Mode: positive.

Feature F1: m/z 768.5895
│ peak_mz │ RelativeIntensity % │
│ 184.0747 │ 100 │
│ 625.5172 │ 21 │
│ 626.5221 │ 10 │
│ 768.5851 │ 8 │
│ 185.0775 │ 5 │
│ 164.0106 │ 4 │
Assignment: Likely the lipid PC O-36:4 (C44H82NO7P, [M+H]+). This scan alone may not settle the call. Confidence 0.76. It comes off at 8.2 min.

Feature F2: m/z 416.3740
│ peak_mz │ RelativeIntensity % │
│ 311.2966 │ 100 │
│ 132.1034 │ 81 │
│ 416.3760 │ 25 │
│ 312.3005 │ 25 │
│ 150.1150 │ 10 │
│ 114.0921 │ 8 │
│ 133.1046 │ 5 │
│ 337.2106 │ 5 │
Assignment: Main product ions: 311.2966 C20H39O2+, 150.1150 C6H16NO3+, 132.1034 C6H14NO2+. [M+H]+ of C24H49NO4; a weak lead is CCCCCCCCCCCCCCCCCC(=O)OCCN(CCO)CCO or something close to it. Confidence 0.62. It comes off at 7.3 min.
Possible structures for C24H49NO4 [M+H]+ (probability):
- CCCCCCCCCCCCCCCCCC(=O)OCCN(CCO)CCO, p=0.62
- none of these, p=0.38

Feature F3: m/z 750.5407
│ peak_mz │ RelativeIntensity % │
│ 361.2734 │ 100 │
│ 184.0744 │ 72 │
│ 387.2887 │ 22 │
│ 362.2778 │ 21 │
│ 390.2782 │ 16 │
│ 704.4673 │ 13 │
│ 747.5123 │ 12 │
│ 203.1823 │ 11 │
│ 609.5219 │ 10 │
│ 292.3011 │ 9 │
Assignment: Peaks explained: 390.2782 C20H41NO4P+, 184.0744 C5H15NO4P+. The ion is C43H77NO7P+. It comes off at 8.5 min.

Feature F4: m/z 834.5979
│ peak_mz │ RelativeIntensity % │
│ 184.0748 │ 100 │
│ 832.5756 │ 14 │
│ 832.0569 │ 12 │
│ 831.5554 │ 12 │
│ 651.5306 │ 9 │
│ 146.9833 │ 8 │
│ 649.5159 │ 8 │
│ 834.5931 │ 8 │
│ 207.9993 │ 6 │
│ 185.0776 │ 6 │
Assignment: Likely the lipid PC 40:6 (C48H84NO8P, [M+H]+). Confidence 0.79. It comes off at 8.7 min.

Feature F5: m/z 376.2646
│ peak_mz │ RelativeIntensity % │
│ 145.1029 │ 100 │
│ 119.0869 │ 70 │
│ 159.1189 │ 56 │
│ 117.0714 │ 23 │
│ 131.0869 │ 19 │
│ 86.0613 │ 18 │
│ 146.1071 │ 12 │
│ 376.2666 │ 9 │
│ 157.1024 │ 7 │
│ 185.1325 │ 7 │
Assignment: Peaks explained: 159.1189 C12H15+, 145.1029 C11H13+, 131.0869 C10H11+, 119.0869 C9H11+, 117.0714 C9H9+, 86.0613 C4H8NO+. Ion C26H34NO+, likely [M+H]+ of C26H33NO; structure open. Confidence 0.88. It comes off at 7.5 min.

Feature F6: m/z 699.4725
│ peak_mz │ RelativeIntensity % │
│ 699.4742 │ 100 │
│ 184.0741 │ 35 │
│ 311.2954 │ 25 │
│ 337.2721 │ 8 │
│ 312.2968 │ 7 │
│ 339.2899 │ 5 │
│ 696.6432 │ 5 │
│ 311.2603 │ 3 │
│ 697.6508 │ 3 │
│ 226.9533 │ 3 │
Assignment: Tentative composition C37H68N2O8P+. It comes off at 9.0 min.

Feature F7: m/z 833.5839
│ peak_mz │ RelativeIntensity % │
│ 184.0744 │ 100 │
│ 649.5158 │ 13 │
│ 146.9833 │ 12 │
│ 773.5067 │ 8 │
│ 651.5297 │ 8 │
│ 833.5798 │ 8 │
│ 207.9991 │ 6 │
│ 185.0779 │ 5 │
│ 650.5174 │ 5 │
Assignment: A weak lead: PC 40:7, C48H82NO8P, [M+H]+. The selected precursor is its M+1 isotope peak. Confidence 0.66. It comes off at 8.9 min.

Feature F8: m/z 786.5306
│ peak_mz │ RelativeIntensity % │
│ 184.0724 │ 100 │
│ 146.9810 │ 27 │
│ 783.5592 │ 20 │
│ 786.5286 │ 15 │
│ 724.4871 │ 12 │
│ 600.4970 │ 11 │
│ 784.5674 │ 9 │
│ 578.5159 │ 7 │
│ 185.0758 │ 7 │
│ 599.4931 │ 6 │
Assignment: Tentative composition C42H77NO10P+. This scan alone may not settle the call. It comes off at 9.6 min.

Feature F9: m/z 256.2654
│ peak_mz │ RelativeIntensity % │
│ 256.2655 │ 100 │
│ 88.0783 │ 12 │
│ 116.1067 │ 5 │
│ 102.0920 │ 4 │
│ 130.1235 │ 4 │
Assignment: The ion is C16H34NO+. This scan alone may not settle the call. It comes off at 7.7 min.

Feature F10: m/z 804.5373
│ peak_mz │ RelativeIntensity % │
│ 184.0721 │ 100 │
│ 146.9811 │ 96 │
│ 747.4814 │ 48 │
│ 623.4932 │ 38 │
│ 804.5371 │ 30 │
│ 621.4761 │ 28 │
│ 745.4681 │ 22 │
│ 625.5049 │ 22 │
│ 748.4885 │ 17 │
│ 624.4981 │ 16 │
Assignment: Precursor loses C3H9N to 745.4681. It comes off at 9.7 min.

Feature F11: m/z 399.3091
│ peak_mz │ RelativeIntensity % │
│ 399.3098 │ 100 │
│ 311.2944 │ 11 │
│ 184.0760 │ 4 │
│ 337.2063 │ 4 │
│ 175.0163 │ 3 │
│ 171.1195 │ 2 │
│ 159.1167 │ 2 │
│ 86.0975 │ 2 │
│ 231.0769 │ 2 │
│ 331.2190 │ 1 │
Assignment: By mass alone: 171.1195 C13H15+, 86.0975 C5H12N+. It comes off at 7.6 min.

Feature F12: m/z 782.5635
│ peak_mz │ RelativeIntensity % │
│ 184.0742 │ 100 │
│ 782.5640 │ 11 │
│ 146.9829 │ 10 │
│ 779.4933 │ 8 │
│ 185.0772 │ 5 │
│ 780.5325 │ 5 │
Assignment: Tentative composition C44H81NO8P+. Confidence 0.70. It comes off at 8.9 min.

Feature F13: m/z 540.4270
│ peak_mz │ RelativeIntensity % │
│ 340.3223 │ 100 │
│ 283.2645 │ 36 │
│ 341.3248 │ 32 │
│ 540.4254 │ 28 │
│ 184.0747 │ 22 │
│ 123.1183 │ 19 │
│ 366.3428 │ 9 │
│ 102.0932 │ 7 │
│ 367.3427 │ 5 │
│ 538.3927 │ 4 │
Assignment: Peaks explained: 340.3223 C21H42NO2+, 283.2645 C18H35O2+. Ion C31H58NO6+, likely [M+H]+ of C31H57NO6; structure open. Confidence 0.80. It comes off at 7.3 min.
Possible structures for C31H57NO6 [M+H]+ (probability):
- CCCCCCCCCCCCCCCC(=O)OCCN1C(C)(C)CC(OC(=O)CCC(=O)O)CC1(C)C (in silico), p=0.23
- none of these, p=0.77

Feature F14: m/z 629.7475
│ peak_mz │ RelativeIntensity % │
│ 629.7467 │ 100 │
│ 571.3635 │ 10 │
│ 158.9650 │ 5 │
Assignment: Likely inorganic or metal-containing ion. This scan alone may not settle the call. Confidence 0.78. It comes off at 9.8 min.

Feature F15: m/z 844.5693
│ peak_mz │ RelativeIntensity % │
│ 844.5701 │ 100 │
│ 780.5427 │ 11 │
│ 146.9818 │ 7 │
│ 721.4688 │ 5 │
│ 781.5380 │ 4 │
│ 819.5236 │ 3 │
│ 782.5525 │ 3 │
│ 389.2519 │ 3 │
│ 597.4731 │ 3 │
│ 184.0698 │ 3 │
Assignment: Tentative composition C45H83NO11P+. This scan alone may not settle the call. Confidence 0.74. It comes off at 10.0 min.

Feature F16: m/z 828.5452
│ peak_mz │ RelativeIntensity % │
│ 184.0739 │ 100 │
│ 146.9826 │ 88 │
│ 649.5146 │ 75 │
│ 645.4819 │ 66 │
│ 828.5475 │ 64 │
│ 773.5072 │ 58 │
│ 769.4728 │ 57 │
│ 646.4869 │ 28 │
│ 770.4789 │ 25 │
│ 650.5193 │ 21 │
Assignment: Precursor loses C3H9N to 769.4728. It comes off at 9.0 min.

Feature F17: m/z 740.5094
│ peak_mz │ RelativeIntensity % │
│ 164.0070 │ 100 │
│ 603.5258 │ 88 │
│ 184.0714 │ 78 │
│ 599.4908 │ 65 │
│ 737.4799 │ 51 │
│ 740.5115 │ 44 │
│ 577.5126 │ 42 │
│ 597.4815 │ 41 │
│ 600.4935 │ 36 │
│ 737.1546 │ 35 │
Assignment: Precursor loses C2H8NO4P to 599.4908. It comes off at 9.9 min.

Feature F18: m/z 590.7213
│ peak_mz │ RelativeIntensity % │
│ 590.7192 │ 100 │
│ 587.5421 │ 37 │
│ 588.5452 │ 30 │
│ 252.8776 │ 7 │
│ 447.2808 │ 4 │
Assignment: Likely inorganic or metal-containing ion. This scan alone may not settle the call. Confidence 0.77. It comes off at 9.4 min.

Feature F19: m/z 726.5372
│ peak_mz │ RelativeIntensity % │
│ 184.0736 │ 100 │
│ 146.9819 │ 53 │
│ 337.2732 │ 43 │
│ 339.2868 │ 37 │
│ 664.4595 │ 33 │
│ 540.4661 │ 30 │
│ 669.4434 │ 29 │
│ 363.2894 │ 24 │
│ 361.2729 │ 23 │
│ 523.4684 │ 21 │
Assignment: No annotation. It comes off at 9.4 min.

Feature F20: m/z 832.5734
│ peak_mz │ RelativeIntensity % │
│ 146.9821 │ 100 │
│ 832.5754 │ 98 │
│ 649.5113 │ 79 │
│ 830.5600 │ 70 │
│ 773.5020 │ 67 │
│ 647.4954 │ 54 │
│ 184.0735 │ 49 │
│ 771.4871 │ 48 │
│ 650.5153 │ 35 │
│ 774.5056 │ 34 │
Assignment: Precursor loses C3H9N to 773.5020. It comes off at 9.3 min.

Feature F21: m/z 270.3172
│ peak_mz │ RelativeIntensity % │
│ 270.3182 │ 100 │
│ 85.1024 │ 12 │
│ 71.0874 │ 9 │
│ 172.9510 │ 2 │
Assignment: The ion is C18H40N+. This scan alone may not settle the call. Confidence 0.96. It comes off at 7.3 min.

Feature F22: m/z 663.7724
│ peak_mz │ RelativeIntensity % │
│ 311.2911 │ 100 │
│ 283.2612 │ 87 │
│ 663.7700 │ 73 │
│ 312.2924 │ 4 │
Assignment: Likely inorganic or metal-containing ion. This scan alone may not settle the call. Confidence 0.70. It comes off at 9.9 min.

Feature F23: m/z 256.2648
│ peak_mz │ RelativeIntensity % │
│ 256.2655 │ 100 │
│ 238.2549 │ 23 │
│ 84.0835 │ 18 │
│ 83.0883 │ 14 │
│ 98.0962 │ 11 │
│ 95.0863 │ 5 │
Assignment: Precursor loses H2O to 238.2549. Main product ions: 238.2549 C16H32N+, 98.0962 C6H12N+, 95.0863 C7H11+. Ion C16H34NO+, likely [M+H]+ of C16H33NO; structure open. Confidence 0.82. It comes off at 8.7 min.

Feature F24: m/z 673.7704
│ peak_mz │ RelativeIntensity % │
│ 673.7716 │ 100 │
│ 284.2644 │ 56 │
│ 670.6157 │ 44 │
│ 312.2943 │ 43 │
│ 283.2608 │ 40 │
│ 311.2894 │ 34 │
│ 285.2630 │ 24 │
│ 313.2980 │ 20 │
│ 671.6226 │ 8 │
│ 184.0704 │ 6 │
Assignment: Likely inorganic or metal-containing ion. This scan alone may not settle the call. Confidence 0.63. It comes off at 9.7 min.

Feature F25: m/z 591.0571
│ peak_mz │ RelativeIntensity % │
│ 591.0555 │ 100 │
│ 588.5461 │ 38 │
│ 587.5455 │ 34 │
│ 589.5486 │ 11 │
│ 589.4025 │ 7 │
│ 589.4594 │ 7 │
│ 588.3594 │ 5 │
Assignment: Likely inorganic or metal-containing ion. Confidence 0.80. It comes off at 9.4 min.

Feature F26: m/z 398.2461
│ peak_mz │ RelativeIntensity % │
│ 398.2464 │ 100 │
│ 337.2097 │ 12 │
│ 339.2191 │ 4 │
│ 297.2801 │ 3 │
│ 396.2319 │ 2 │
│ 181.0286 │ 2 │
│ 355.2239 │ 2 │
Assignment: The ion is C26H33NNaO+. Another ion of the same compound would help confirm this. It comes off at 7.5 min.

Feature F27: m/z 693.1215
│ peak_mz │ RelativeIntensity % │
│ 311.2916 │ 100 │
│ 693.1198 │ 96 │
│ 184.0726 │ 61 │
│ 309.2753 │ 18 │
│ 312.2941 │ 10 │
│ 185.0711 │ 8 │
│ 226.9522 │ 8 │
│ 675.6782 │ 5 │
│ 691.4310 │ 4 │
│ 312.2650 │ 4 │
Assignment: Likely inorganic or metal-containing ion. This scan alone may not settle the call. Confidence 0.78. It comes off at 9.8 min.

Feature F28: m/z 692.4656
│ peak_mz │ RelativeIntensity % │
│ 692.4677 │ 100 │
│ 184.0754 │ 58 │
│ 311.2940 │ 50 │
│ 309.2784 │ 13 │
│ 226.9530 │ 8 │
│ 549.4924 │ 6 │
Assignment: Tentative composition C39H67NO7P+. This scan alone may not settle the call. It comes off at 8.7 min.

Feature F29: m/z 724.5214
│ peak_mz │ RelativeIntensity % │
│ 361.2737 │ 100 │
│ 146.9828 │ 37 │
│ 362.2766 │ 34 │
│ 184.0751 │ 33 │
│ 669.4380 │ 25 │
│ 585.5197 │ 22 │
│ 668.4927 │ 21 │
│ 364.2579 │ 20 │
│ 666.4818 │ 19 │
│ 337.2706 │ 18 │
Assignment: Tentative composition C39H76NNaO7P+. Class: Glycerophospholipids. Another ion of the same compound would help confirm this. Confidence 0.86. It comes off at 9.1 min.

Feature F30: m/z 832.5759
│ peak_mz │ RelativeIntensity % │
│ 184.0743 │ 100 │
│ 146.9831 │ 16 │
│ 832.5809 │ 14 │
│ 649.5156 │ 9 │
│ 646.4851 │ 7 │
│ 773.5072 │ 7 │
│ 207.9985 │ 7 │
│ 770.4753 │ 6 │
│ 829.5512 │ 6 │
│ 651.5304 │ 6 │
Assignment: Tentative composition C46H82NNaO8P+. The selected precursor is its M+2 isotope peak. Confidence 0.61. It comes off at 8.8 min.

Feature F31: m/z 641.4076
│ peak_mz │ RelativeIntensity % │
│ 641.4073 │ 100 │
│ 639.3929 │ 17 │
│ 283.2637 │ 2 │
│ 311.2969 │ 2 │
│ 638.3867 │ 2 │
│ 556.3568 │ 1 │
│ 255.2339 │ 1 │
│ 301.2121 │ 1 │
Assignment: Tentative composition C36H58NaO8+. This scan alone may not settle the call. It comes off at 8.4 min.

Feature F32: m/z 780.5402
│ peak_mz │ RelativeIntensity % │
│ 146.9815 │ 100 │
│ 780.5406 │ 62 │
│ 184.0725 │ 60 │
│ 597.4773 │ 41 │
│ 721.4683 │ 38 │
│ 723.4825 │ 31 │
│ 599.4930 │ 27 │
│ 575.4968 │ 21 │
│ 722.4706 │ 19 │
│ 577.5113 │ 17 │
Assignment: Precursor loses C3H9N to 721.4683. It comes off at 9.6 min.

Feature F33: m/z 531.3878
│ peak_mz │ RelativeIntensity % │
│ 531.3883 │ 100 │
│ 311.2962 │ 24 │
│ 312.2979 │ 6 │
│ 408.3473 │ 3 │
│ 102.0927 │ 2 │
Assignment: Ion C27H56NaO8+, likely [M+Na]+ of C27H56O8; structure open. Class: Organooxygen compounds. Another ion of the same compound would help confirm this. Confidence 0.70. It comes off at 7.5 min.

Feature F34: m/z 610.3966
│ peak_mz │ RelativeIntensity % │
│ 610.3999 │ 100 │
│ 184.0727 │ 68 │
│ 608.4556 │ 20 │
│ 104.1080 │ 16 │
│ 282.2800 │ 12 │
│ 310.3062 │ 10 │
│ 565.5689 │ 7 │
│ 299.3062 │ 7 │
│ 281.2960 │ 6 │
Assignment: Tentative composition C35H58NNaO4P+. This scan alone may not settle the call. It comes off at 9.6 min.

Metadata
Organism: Mus musculus
Acquired on: impact
Preparation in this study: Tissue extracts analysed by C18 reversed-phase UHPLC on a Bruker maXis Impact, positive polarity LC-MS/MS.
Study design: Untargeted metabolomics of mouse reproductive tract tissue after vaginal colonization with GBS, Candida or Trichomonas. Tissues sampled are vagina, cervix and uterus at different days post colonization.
Treatment: Trichomonas colonization
Method: C18 RP-UHPLC positive maXis Impact
Material: vagina
Tags: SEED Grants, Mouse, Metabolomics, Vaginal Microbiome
